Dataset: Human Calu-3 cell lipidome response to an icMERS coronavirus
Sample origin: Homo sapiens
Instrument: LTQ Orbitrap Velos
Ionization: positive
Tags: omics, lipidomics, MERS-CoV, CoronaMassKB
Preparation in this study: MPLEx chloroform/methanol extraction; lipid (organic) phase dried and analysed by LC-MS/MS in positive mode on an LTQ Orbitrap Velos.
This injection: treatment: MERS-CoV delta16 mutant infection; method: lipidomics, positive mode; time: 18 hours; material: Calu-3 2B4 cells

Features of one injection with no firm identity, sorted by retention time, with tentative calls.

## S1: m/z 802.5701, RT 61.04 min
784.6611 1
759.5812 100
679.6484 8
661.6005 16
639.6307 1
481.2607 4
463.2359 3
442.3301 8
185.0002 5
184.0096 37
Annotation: Best ion formula, uncertain: C45H82NNaO7P+. Another ion of the same compound would help confirm this. Much of the strong signal is not assigned to this ion.

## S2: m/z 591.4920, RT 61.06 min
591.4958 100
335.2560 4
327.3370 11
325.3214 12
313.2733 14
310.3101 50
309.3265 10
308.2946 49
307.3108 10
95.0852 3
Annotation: Best ion formula, uncertain: C35H68NaO5+. Much of the strong signal is not assigned to this ion.

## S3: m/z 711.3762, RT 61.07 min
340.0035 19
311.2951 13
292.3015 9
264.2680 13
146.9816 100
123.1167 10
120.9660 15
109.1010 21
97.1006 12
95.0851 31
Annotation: Small ions: 123.1167 C9H15+, 109.1010 C8H13+, 97.1006 C7H13+, 95.0851 C7H11+. No formula scored well. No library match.

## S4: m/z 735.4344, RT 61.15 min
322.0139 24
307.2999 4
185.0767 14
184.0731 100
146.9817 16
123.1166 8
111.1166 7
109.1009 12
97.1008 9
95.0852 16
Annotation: Small ions: 123.1166 C9H15+, 111.1166 C8H15+, 109.1009 C8H13+, 97.1008 C7H13+, 95.0852 C7H11+. No formula scored well. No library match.

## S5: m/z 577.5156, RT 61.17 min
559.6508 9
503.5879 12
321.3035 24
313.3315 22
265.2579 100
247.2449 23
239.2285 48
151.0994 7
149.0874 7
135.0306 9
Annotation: Best ion formula, uncertain: C37H69O4+. This scan alone may not settle the call. Much of the strong signal is not assigned to this ion.

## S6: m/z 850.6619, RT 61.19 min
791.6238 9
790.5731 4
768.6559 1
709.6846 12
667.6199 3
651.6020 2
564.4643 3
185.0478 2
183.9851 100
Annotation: Best ion formula, uncertain: C50H93NO7P+. This scan alone may not settle the call.

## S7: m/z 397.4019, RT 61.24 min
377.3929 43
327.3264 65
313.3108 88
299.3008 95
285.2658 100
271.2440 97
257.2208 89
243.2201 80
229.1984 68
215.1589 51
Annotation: Best ion formula, uncertain: C26H53O2+. Much of the strong signal is not assigned to this ion.

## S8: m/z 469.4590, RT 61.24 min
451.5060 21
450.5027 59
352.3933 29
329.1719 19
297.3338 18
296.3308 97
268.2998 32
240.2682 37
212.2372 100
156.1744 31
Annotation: Best ion formula, uncertain: C30H61O3+. This scan alone may not settle the call.

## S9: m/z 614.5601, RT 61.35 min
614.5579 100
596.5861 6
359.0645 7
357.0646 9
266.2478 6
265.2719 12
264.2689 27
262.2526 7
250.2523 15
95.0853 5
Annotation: Best ion formula, uncertain: C37H74NO5+. The selected precursor is its M+2 isotope peak.

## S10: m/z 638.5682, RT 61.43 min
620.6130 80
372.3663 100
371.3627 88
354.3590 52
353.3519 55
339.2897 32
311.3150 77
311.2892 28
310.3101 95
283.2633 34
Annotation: Best ion formula, uncertain: C39H76NO5+.

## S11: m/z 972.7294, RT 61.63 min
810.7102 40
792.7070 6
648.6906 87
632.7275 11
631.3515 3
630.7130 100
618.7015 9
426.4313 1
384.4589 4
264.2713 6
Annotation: Composition C54H102NO13+; not identified further. This scan alone may not settle the call.

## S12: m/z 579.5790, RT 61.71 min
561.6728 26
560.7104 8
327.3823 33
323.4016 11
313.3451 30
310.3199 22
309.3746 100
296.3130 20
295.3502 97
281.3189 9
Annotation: Composition C37H75N2O2+; not identified further. This scan alone may not settle the call. Much of the strong signal is not assigned to this ion.

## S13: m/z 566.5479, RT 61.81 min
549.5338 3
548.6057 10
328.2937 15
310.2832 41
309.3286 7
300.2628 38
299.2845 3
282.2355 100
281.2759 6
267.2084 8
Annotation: Composition C36H72NO3+; not identified further. This scan alone may not settle the call.

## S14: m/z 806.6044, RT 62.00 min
788.6845 15
763.6301 9
762.6478 21
665.6855 6
607.6593 4
448.4164 23 C29H54NO2+
446.3977 11 C29H52NO2+
420.3845 100 C27H50NO2+
387.3402 30
359.3105 5
Annotation: Tentatively the lipid PE 42:4 (C47H86NO8P, [M+H-H2O]+). Estimated probability 0.54.

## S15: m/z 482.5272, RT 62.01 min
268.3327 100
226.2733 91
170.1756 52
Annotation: Composition C32H68NO+; not identified further. This scan alone may not settle the call.

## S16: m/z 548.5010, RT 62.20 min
548.4963 4
534.8376 2
419.3535 3
219.1734 4
205.1224 5 C13H17O2+
167.0700 12 C9H11O3+
163.1116 11 C11H15O+
149.0596 77 C9H9O2+
121.0649 2
107.0489 100 C7H7O+
Annotation: [M+NH4]+ of C35H62O3; probably Irganox 1076, CCCCCCCCCCCCCCCCCCOC(=O)CCc1cc(C(C)(C)C)c(O)c(C(C)(C)C)c1 or a near isomer. Class: Fatty Acyls. Estimated probability 0.81.
Ranked candidates for C35H62O3 [M+NH4]+: Irganox 1076, CCCCCCCCCCCCCCCCCCOC(=O)CCc1cc(C(C)(C)C)c(O)c(C(C)(C)C)c1: 81% | none of these: 19%

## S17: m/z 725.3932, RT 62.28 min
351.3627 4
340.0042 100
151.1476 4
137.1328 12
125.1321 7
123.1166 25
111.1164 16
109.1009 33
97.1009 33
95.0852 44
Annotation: Small ions: 137.1328 C10H17+, 125.1321 C9H17+, 123.1166 C9H15+, 111.1164 C8H15+, 109.1009 C8H13+, 97.1009 C7H13+, 95.0852 C7H11+. No formula scored well. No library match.

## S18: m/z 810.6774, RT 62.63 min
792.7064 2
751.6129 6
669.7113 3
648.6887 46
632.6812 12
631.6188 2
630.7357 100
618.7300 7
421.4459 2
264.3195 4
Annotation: Composition C48H92NO8+; not identified further. This scan alone may not settle the call. Much of the strong signal is not assigned to this ion.

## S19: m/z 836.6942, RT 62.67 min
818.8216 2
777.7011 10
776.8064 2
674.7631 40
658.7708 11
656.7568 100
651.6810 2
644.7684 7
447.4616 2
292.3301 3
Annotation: Composition C50H94NO8+; not identified further. This scan alone may not settle the call. Much of the strong signal is not assigned to this ion.

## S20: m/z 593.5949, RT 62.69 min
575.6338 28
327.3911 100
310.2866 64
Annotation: Best ion formula, uncertain: C38H77N2O2+. This scan alone may not settle the call. Much of the strong signal is not assigned to this ion.

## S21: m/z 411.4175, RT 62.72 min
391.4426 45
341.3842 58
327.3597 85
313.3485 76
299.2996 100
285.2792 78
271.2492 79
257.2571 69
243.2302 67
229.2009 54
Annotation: Best ion formula, uncertain: C27H55O2+. This scan alone may not settle the call. Much of the strong signal is not assigned to this ion.

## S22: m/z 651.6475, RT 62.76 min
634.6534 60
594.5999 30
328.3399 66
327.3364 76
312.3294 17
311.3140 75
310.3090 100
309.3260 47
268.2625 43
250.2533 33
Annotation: Reads as inorganic or metal-containing ion. This scan alone may not settle the call. Estimated probability 0.78.

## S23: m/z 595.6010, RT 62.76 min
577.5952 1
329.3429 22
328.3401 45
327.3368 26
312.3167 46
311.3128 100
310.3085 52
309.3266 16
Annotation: Best ion formula, uncertain: C38H77N2O2+. The selected precursor is its M+2 isotope peak.

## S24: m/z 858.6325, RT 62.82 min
840.7056 11
717.6367 3
474.4072 100
385.3089 20 C26H41O2+
376.4419 1
Annotation: Composition C51H89NO7P+; not identified further. Class: Glycerophospholipids. This scan alone may not settle the call. Estimated probability 0.95.

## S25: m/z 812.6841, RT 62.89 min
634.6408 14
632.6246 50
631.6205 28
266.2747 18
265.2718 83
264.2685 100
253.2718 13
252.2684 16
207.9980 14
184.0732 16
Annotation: Mass differences fit C6H12O6 to 632.6246. No formula scored well. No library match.

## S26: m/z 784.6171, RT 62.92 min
766.6187 17
643.6036 6 C43H79O3+ (C2H8NO4P lost)
446.3654 100
421.4167 4
418.3279 18
395.3974 11
390.3083 35
367.3623 4
364.2969 6 C19H43NO3P+
339.2996 17
Annotation: Best ion formula, uncertain: C45H87NO7P+. Estimated probability 0.75.

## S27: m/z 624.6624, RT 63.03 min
624.6633 100 C41H86NO2+ precursor
607.6583 1
606.6571 4
605.6440 1
368.3886 1 C24H50NO+
367.3765 1
352.3937 1 C24H50N+
312.3262 1 C20H42NO+
296.3314 1 C20H42N+
Annotation: C41H86NO2+; most likely C41H85NO2 as [M+H]+. No structure assigned. Estimated probability 0.72.

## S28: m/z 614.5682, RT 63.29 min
551.5940 12
497.5571 4
392.3864 6
341.3019 6
339.2365 4
323.2768 4
313.2726 6 C19H37O3+
292.2991 33 C20H38N+
265.9141 4
264.2682 100 C18H34N+
Annotation: Composition C37H76NO5+; not identified further. This scan alone may not settle the call. Estimated probability 0.93.

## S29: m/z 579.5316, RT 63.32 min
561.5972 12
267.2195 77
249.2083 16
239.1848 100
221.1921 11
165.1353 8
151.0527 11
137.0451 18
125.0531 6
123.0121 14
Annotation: Composition C37H71O4+; not identified further. This scan alone may not settle the call.

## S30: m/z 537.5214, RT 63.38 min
297.2786 52 C19H37O2+
282.2786 73
257.2470 24 C16H33O2+
239.2367 56 C16H31O+
137.1323 28 C10H17+
123.1167 49 C9H15+
111.1165 27 C8H15+
109.1009 72 C8H13+
97.1008 50 C7H13+
95.0851 100 C7H11+
Annotation: Best ion formula, uncertain: C35H69O3+. Another ion of the same compound would help confirm this. Estimated probability 0.67.

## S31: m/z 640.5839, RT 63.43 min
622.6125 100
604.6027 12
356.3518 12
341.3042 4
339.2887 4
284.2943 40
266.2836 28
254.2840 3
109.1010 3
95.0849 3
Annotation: Composition C39H78NO5+; not identified further. Much of the strong signal is not assigned to this ion.

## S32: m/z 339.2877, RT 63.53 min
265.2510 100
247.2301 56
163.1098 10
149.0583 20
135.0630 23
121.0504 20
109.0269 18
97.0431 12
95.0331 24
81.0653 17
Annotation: Best ion formula, uncertain: C21H39O3+. Much of the strong signal is not assigned to this ion.

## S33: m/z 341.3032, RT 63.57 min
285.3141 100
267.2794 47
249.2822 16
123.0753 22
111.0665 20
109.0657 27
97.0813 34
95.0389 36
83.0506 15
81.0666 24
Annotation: Best ion formula, uncertain: C21H41O3+. Much of the strong signal is not assigned to this ion.

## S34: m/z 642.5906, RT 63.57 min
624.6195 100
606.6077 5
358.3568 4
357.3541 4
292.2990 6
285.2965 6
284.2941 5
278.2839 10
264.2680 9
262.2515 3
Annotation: Best ion formula, uncertain: C39H78NO5+. The selected precursor is its M+2 isotope peak.
